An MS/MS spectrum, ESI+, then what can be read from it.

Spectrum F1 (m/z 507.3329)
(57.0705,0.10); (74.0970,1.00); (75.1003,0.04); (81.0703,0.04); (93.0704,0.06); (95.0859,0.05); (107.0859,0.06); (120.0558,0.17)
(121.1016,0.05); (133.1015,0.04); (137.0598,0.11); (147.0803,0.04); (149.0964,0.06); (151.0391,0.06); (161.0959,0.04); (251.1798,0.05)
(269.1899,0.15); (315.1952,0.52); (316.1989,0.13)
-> Fragments with one fitting formula: 120.0558 C6H6N3+, 107.0859 C8H11+, 95.0859 C7H11+, 93.0704 C7H9+, 74.0970 C4H12N+. Formula candidates: C30H43N4O3+ 0.20. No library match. Retention time: 7.5 min.

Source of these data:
Source given for the study: environmental samples
MS platform: Q Exactive HF
Preparation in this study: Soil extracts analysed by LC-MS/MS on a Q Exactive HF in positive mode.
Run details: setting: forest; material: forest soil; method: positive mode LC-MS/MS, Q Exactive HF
Title: Tuebingen Forest Soil Meta-Metabolome
